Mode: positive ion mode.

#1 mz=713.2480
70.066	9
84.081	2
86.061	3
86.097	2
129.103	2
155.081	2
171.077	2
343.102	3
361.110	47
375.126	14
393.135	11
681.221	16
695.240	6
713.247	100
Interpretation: Neutral losses: H2O to 695.240. By mass alone: 171.077 C7H11N2O3+, 86.061 C4H8NO+, 70.066 C4H8N+. Candidate ion formulas, none certain: C33H36F3N8O5S+ (score 0.50, explains 88%); C32H40F3N4O9S+ (score 0.50, explains 88%). RT 7.4 min.

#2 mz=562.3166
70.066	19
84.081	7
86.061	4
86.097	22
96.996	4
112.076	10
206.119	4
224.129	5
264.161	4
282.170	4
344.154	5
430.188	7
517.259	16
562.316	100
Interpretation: By mass alone: 112.076 C6H10NO+, 86.097 C5H12N+, 86.061 C4H8NO+, 84.081 C5H10N+, 70.066 C4H8N+. RT 7.7 min.

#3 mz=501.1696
70.066	11 C4H8N+
72.081	4 C4H10N+
84.082	5 C5H10N+
86.061	3 C4H8NO+
86.097	11 C5H12N+
110.072	3
129.103	3 C6H13N2O+
138.055	5 C7H8NO2+
208.058	3 C8H11NNaO4+
226.068	11
244.078	3
298.090	7
429.148	18
501.169	100 precursor
Interpretation: Tentative composition C19H30N2NaO12+. This ion alone may not settle the call. RT 7.6 min.

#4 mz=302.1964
81.070	11 C6H9+
84.081	6 C5H10N+
102.092	100 C5H12NO+
123.117	26 C9H15+
302.196	67 precursor
Interpretation: [M+H]+ of C15H27NO5; best candidate, uncertain: CC1(C)CC(OC(=O)CCC(=O)O)CC(C)(C)N1CCO. RT 7.4 min.
Candidates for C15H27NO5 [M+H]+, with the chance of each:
CC1(C)CC(OC(=O)CCC(=O)O)CC(C)(C)N1CCO, p=0.66
CC1(C)CC(O)CC(C)(C)N1CCOC(=O)CCC(=O)O, p=0.05
CCON1C(C)(C)CC(OC(=O)CCC(=O)O)CC1(C)C, p=0.04
CC(O)N1C(C)(C)CC(OC(=O)CCC(=O)O)CC1(C)C, p=0.03
other, p=0.22

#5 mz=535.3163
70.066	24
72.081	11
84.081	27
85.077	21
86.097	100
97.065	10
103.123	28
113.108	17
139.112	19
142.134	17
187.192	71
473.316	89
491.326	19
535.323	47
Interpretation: By mass alone: 142.134 C7H16N3+, 139.112 C9H15O+, 113.108 C6H13N2+, 103.123 C5H15N2+, 97.065 C6H9O+, 86.097 C5H12N+, 85.077 C4H9N2+, 84.081 C5H10N+, 72.081 C4H10N+, 70.066 C4H8N+. RT 7.8 min.

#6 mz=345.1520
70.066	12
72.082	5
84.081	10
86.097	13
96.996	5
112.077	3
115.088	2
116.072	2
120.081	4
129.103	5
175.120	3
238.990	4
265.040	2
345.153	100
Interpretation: By mass alone: 129.103 C6H13N2O+, 120.081 C8H10N+, 86.097 C5H12N+, 84.081 C5H10N+. RT 7.9 min.

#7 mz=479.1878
84.045	7 C4H6NO+
96.045	7 C5H6NO+
98.061	6 C5H8NO+
126.055	24 C6H8NO2+
138.055	100 C7H8NO2+
144.066	19 C6H10NO3+
168.066	27 C8H10NO3+
186.076	26 C8H12NO4+
204.087	45 C8H14NO5+
418.189	8
Interpretation: Likely (NAG)(NAM)-None, CC(=O)NC1C(OC2C(CO)OC(O)C(NC(C)=O)C2OC(C)C(=O)O)OC(CO)C(O)C1O or a close isomer (C19H32N2O13, [M+H-H2O]+). Likely class: Organooxygen compounds. RT 7.6 min.
Candidates, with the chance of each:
(NAG)(NAM)-None, CC(=O)NC1C(OC2C(CO)OC(O)C(NC(C)=O)C2OC(C)C(=O)O)OC(CO)C(O)C1O as [M+H-H2O]+, p=0.24
(NAG)(anNAM)-None, CC(=O)NC1C(OC2C3COC(O3)C(NC(C)=O)C2OC(C)C(=O)O)OC(CO)C(O)C1O as [M+H]+, p=0.07
beta-MurNAc-(1->4)-GlcpNAc, CC(=O)NC1C(O)OC(CO)C(OC2OC(CO)C(O)C(OC(C)C(=O)O)C2NC(C)=O)C1O as [M+H-H2O]+, p=0.07
CC(=O)NC1C(OC(=O)C(C)OC2C(O)C(CO)OC(O)C2NC(C)=O)OC(CO)C(O)C1O as [M+H-H2O]+, p=0.03
other, p=0.59

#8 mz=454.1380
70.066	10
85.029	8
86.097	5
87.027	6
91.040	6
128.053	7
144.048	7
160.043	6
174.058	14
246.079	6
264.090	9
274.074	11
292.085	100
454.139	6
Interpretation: By mass alone: 91.040 C3H7O3+, 86.097 C5H12N+, 85.029 C4H5O2+, 70.066 C4H8N+. RT 7.9 min.

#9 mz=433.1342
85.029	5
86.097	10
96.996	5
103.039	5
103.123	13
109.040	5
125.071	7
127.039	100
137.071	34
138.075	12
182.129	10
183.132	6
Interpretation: By mass alone: 137.071 C7H9N2O+, 127.039 C6H7O3+, 125.071 C6H9N2O+, 103.123 C5H15N2+, 86.097 C5H12N+, 85.029 C4H5O2+. RT 8.0 min.

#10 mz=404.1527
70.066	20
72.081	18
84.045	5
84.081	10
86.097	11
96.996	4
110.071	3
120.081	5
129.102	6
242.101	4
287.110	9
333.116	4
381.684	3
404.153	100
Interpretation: Neutral losses: C6H10O5 to 242.101. By mass alone: 129.102 C6H13N2O+, 120.081 C8H10N+, 110.071 C5H8N3+, 86.097 C5H12N+, 84.081 C5H10N+, 84.045 C4H6NO+, 72.081 C4H10N+, 70.066 C4H8N+. RT 7.6 min.

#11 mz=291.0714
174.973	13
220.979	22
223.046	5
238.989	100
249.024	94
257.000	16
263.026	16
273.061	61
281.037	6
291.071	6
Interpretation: Neutral losses: H2O to 273.061, C3H6 to 249.024. RT 8.0 min.

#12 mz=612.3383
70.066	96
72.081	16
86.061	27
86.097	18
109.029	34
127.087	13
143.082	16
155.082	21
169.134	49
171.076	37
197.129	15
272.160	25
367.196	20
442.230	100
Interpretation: By mass alone: 169.134 C9H17N2O+, 155.082 C7H11N2O2+, 143.082 C6H11N2O2+, 127.087 C6H11N2O+, 109.029 C6H5O2+, 86.097 C5H12N+, 86.061 C4H8NO+, 72.081 C4H10N+, 70.066 C4H8N+. RT 7.8 min.

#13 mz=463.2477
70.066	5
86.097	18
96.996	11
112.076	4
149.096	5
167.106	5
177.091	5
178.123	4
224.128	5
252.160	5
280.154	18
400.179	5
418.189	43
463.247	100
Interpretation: By mass alone: 149.096 C10H13O+, 112.076 C6H10NO+, 86.097 C5H12N+, 70.066 C4H8N+. RT 7.6 min.

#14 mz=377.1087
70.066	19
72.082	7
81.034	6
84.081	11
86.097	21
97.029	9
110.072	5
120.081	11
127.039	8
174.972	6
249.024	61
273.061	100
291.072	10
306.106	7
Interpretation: By mass alone: 127.039 C6H7O3+, 120.081 C8H10N+, 110.072 C5H8N3+, 97.029 C5H5O2+, 86.097 C5H12N+, 84.081 C5H10N+, 70.066 C4H8N+. RT 7.8 min.

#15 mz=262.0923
73.029	4 C3H5O2+
84.045	4 C4H6NO+
86.097	7 C5H12N+
98.060	70 C5H8NO+
101.024	22 C4H5O3+ (piece *C(=O)CCC(=O)O)
116.071	31 C5H10NO2+
138.055	18 C7H8NO2+
144.066	100 C6H10NO3+
152.071	6 C8H10NO2+
162.076	13 C6H12NO4+ (piece *NC(CCCC(=O)O)C(=O)O)
180.066	18 C9H10NO3+
198.076	11 C9H12NO4+
216.087	13 C9H14NO5+
244.082	11 C10H14NO6+
Interpretation: Likely 2-(3-carboxypropanoylamino)hexanedioic acid, O=C(O)CCCC(NC(=O)CCC(=O)O)C(=O)O (C10H15NO7, [M+H]+). Likely class: Carboxylic acids and derivatives. RT 7.8 min.
Candidates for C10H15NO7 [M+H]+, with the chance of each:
2-(3-carboxypropanoylamino)hexanedioic acid, O=C(O)CCCC(NC(=O)CCC(=O)O)C(=O)O, p=0.74
other, p=0.26

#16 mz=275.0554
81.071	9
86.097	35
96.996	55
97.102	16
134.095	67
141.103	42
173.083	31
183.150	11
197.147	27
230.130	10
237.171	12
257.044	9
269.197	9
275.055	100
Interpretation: Unassigned. RT 7.8 min.

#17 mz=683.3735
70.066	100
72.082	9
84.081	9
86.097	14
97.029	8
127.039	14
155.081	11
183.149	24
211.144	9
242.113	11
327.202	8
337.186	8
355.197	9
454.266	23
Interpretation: By mass alone: 127.039 C6H7O3+, 97.029 C5H5O2+, 86.097 C5H12N+, 84.081 C5H10N+, 70.066 C4H8N+. RT 7.8 min.

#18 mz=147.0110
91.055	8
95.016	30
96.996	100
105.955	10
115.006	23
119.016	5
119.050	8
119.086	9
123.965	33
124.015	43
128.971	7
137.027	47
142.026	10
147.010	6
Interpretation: Unknown. RT 7.6 min.

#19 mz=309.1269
70.066	5 C4H8N+
84.081	5 C5H10N+
91.055	21 C7H7+ benzyl/tropylium
100.040	22 C4H6NO2+
128.053	80 C6H10NS+
136.062	6
136.076	11 C8H10NO+ (piece *NC(=O)Cc1ccccc1)
146.063	8 C6H12NOS+
174.058	100 C7H12NO2S+ (piece *CC1NC(C(=O)O)C(C)(C)S1)
177.102	5 C10H13N2O+
238.989	6
263.121	9 C14H19N2OS+
292.100	34
309.126	41 precursor
Interpretation: Likely benzylpenilloic acid, CC1(C)SC(CNC(=O)Cc2ccccc2)NC1C(=O)O (C15H20N2O3S, [M+H]+). Likely class: Carboxylic acids and derivatives. RT 7.9 min.
Candidates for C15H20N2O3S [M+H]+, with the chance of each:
benzylpenilloic acid, CC1(C)SC(CNC(=O)Cc2ccccc2)NC1C(=O)O, p=0.76
other, p=0.24

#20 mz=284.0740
70.066	21 C4H8N+
72.081	15 C4H10N+
84.045	21 C4H6NO+
84.081	10 C5H10N+
86.061	15 C4H8NO+
86.097	17 C5H12N+
89.060	22 C4H9O2+
98.984	9
138.053	12 C5H9NNaO2+
141.016	12 C4H6NaO4+
166.048	30 C6H9NNaO3+
184.058	17 C6H11NNaO4+
239.148	23
284.074	100 precursor
Interpretation: Tentative composition C10H15NNaO7+. This ion alone may not settle the call. RT 7.8 min.

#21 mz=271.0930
81.034	9 C5H5O+
85.029	6 C4H5O2+
97.029	10 C5H5O2+
109.029	18 C6H5O2+
122.024	100 C6H4NO2+
127.039	7 C6H7O3+
133.050	6 C5H9O4+
139.050	4 C6H7N2O2+
140.034	64 C6H6NO3+
226.144	4
254.066	32 C11H12NO6+
271.093	10 precursor
Interpretation: C11H15N2O6+; most likely C11H14N2O6 as [M+H]+. No structure assigned. RT 7.6 min.

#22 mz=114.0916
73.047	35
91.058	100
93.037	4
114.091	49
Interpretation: Ion formula C6H12NO+; adduct and structure open. Much of the strong signal is not assigned to this ion. RT 8.0 min.

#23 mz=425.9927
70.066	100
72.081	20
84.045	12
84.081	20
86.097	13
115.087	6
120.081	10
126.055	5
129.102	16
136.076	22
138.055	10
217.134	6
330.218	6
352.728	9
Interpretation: By mass alone: 138.055 C7H8NO2+, 136.076 C8H10NO+, 129.102 C6H13N2O+, 120.081 C8H10N+, 115.087 C5H11N2O+, 86.097 C5H12N+, 84.081 C5H10N+, 84.045 C4H6NO+, 72.081 C4H10N+, 70.066 C4H8N+. RT 7.9 min.

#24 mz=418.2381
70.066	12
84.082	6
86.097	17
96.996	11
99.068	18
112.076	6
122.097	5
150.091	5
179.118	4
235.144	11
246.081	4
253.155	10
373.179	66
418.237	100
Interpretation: By mass alone: 150.091 C9H12NO+, 122.097 C8H12N+, 112.076 C6H10NO+, 86.097 C5H12N+, 84.082 C5H10N+. RT 7.5 min.

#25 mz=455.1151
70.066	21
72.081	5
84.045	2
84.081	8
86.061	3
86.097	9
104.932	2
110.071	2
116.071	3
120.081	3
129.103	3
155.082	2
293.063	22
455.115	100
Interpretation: Neutral losses: C6H10O5 to 293.063. By mass alone: 155.082 C7H11N2O2+, 129.103 C6H13N2O+, 120.081 C8H10N+, 116.071 C5H10NO2+, 110.071 C5H8N3+, 86.097 C5H12N+, 86.061 C4H8NO+, 84.081 C5H10N+, 84.045 C4H6NO+, 72.081 C4H10N+, 70.066 C4H8N+. Candidate ion formulas, none certain: C16H27N2O9S2+ (score 0.26, explains 86%). RT 7.7 min.

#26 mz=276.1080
84.045	5 C4H6NO+
96.045	10 C5H6NO+
98.061	7 C5H8NO+
126.055	18 C6H8NO2+
138.055	100 C7H8NO2+
144.066	21 C6H10NO3+
168.066	18 C8H10NO3+
186.076	12 C8H12NO4+
Interpretation: Likely N-Acetylmuramic Acid, CC(=O)NC1C(O)OC(CO)C(O)C1OC(C)C(=O)O (C11H19NO8, [M+H-H2O]+). Likely class: Organooxygen compounds. RT 7.4 min.
Candidates, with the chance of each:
N-Acetylmuramic Acid, CC(=O)NC1C(O)OC(CO)C(O)C1OC(C)C(=O)O as [M+H-H2O]+, p=0.77
CC(O)=NC1C2OCC(O2)C(O)C1OC(C)C(=O)O as [M+H]+, p=0.13
other, p=0.10

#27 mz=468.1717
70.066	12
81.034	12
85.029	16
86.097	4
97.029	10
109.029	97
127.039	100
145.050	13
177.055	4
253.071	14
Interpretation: Candidate ion formulas, none certain: C18H30NO13+ (score 0.64, explains 89%). If C18H30NO13+: assigned ions: 253.071 C12H13O6+, 177.055 C10H9O3+, 145.050 C6H9O4+, 127.039 C6H7O3+, 109.029 C6H5O2+, 97.029 C5H5O2+, 86.097 C5H12N+, 85.029 C4H5O2+, 81.034 C5H5O+, 70.066 C4H8N+. RT 7.6 min.

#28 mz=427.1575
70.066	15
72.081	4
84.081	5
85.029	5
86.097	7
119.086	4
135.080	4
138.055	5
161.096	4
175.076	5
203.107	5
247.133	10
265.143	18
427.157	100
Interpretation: By mass alone: 119.086 C9H11+, 86.097 C5H12N+, 85.029 C4H5O2+, 84.081 C5H10N+, 72.081 C4H10N+, 70.066 C4H8N+. Candidate ion formulas, none certain: C22H21F2N4O3+ (score 0.11, explains 100%). RT 7.9 min.

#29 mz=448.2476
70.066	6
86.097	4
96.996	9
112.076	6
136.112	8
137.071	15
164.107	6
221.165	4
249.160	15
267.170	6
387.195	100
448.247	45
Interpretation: By mass alone: 137.071 C7H9N2O+, 136.112 C9H14N+, 112.076 C6H10NO+, 70.066 C4H8N+. RT 7.8 min.

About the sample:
Organism listed for the study: Streptomyces
Mass spectrometer: Q Exactive
Data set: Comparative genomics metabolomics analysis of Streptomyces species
